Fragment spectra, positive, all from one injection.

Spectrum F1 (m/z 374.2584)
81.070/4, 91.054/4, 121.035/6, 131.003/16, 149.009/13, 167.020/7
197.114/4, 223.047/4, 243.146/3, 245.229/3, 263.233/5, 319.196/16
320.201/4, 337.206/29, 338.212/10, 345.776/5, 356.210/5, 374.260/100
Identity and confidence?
Low-mass fragments fit 91.054 C7H7+, 81.070 C6H9+. It comes off at 9.0 min.

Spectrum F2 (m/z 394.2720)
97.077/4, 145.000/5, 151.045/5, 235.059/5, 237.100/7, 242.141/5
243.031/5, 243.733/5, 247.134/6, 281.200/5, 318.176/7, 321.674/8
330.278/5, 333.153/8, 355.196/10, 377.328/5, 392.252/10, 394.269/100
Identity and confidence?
Ion formula probably C24H37NNaO2+. This ion alone may not settle the call. It comes off at 8.5 min.

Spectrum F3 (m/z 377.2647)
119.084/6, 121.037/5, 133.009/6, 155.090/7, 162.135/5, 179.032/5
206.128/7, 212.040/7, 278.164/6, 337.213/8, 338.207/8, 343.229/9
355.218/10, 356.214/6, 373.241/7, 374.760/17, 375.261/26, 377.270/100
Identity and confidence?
Composition C21H38NaO4+; not identified further. This ion alone may not settle the call. It comes off at 8.9 min.

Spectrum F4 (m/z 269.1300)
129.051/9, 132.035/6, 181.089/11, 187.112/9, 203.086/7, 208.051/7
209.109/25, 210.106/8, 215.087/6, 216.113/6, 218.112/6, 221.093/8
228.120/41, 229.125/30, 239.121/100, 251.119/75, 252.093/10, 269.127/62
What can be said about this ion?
Losses from the precursor: H2O to 251.119, CH2O to 239.121, C2H4O2 to 209.109. It comes off at 8.6 min.

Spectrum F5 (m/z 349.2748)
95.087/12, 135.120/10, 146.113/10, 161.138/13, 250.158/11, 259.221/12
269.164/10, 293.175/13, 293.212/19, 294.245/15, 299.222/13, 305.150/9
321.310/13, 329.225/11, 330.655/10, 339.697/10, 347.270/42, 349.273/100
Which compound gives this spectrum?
Composition C22H37O3+; not identified further. A better scan would help confirm this. Much of the strong signal is not assigned to this ion. It comes off at 8.5 min.

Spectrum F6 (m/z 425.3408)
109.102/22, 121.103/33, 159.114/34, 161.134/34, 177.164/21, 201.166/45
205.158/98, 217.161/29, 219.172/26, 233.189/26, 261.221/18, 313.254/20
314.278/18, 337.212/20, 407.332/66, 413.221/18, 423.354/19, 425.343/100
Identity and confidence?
Ion C29H45O2+, likely [M+H]+ of C29H44O2; structure open. It comes off at 8.1 min.

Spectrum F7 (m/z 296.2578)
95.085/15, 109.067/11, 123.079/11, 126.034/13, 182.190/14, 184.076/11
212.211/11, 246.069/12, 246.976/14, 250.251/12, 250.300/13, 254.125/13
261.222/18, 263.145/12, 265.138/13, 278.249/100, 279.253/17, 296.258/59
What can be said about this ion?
Composition C18H34NO2+; not identified further. It comes off at 8.0 min.

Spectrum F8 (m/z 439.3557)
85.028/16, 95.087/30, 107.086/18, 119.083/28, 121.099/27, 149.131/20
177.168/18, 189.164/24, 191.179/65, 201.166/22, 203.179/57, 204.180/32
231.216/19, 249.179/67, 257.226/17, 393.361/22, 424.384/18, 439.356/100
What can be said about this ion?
Composition C30H47O2+; not identified further. It comes off at 9.5 min.

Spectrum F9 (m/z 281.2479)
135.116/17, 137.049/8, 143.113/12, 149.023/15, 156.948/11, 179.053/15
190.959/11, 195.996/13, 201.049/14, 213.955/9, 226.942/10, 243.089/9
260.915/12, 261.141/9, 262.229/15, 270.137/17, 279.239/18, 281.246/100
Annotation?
Ion formula probably C18H33O2+. A better scan would help confirm this. It comes off at 8.3 min.

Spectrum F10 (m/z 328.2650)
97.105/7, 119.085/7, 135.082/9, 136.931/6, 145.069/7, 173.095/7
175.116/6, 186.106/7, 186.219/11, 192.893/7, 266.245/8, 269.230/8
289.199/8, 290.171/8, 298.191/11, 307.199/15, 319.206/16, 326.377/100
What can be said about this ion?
Ion formula probably C22H34NO+. A better scan would help confirm this. Much of the strong signal is not assigned to this ion. It comes off at 8.9 min.

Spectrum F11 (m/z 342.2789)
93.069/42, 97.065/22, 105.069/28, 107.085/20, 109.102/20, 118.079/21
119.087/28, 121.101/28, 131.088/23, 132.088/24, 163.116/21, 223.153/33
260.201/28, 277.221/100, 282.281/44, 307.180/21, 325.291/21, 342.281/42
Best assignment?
Ion formula probably C23H36NO+. A better scan would help confirm this. Much of the strong signal is not assigned to this ion. It comes off at 9.2 min.

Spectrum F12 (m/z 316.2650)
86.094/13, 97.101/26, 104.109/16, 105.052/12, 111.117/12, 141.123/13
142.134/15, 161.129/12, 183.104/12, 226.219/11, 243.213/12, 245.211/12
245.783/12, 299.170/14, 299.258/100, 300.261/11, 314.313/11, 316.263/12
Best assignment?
Ion formula probably C21H34NO+. A better scan would help confirm this. It comes off at 8.7 min.

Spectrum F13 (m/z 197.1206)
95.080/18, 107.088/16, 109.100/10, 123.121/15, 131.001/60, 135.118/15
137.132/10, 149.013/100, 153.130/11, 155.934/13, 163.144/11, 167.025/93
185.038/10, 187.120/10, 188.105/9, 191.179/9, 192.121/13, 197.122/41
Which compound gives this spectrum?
Losses from the precursor: C2H2O3 to 123.121. It comes off at 9.0 min.

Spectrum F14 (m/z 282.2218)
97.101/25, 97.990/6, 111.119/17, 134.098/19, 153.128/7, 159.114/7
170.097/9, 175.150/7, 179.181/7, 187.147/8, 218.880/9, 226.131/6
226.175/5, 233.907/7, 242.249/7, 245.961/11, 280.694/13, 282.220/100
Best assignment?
Ion formula probably C20H28N+. It comes off at 10.2 min.

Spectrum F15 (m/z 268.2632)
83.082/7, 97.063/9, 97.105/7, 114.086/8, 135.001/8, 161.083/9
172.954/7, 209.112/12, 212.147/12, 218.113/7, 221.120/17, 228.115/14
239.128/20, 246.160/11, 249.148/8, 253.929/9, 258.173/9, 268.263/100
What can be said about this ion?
Ion formula probably C17H34NO+. A better scan would help confirm this. It comes off at 8.9 min.

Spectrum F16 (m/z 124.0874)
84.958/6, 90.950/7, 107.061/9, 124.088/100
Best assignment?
Ion C6H10N3+, likely [M+H]+ of C6H9N3; structure open. It comes off at 7.9 min.

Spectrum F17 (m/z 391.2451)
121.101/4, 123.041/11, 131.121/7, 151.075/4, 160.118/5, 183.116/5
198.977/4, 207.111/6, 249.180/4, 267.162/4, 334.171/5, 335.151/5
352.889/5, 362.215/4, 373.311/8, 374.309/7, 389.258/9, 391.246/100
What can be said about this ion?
Low-mass fragments fit 121.101 C9H13+. It comes off at 9.2 min.

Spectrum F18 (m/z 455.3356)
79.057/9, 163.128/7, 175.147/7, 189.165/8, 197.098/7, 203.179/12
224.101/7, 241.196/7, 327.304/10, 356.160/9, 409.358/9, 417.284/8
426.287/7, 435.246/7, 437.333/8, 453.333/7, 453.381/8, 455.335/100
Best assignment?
Ion formula probably C24H48NaO6+. This ion alone may not settle the call. It comes off at 10.0 min.

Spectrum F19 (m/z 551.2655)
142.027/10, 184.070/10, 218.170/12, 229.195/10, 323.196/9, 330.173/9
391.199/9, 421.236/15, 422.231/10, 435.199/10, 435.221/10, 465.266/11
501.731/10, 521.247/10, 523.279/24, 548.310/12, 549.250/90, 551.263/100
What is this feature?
Losses from the precursor: C3H2O3 to 465.266. It comes off at 9.5 min.

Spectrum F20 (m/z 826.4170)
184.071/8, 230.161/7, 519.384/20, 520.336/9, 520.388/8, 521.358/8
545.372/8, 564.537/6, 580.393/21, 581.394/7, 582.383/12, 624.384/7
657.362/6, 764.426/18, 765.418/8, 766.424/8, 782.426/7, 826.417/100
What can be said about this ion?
Losses from the precursor: CO2 to 782.426. It comes off at 9.0 min.

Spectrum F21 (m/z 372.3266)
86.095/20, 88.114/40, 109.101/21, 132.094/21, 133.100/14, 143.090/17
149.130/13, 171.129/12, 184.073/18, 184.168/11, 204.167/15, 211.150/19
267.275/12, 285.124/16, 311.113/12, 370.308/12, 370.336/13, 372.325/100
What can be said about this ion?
Not annotated. It comes off at 10.2 min.

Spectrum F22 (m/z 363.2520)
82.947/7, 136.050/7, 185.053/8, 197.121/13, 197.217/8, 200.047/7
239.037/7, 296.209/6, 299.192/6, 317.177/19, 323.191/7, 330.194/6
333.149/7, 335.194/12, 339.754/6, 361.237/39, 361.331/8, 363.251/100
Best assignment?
Ion formula probably C20H36NaO4+. A better scan would help confirm this. It comes off at 9.1 min.

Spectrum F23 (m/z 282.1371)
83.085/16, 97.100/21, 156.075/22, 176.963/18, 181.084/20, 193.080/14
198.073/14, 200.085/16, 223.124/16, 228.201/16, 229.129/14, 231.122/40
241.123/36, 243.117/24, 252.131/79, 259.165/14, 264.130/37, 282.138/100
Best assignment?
Low-mass fragments fit 83.085 C6H11+. It comes off at 9.5 min.

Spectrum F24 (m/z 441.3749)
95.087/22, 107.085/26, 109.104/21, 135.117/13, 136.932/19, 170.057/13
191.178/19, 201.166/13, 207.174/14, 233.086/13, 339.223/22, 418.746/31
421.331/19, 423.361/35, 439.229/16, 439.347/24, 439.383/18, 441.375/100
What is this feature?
Ion formula probably C30H49O2+. Much of the strong signal is not assigned to this ion. It comes off at 8.3 min.

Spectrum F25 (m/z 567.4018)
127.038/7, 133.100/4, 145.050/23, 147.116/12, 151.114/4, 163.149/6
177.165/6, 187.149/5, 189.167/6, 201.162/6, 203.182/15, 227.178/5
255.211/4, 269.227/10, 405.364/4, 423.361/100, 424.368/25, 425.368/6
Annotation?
Ion formula probably C36H55O5+. It comes off at 9.2 min.
Structure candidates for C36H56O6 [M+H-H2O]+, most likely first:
0.14 CC1=C(O)C(=O)CC(OC2CC(C)(C)CC3C4=CCC5C6(C)CCC(O)C(C)(CO)C6CCC5(C)C4(C)CCC23C)O1
0.86 not listed
Assigned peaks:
145.050 C6H9O4+
147.116 C11H15+
163.149 C12H19+
177.165 C13H21+
187.149 C14H19+
227.178 C17H23+
255.211 C19H27+
269.227 C20H29+
423.361 C30H47O+
424.368 C30H48O+•

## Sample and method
Species: Mus musculus
Mass spectrometer: maXis
Preparation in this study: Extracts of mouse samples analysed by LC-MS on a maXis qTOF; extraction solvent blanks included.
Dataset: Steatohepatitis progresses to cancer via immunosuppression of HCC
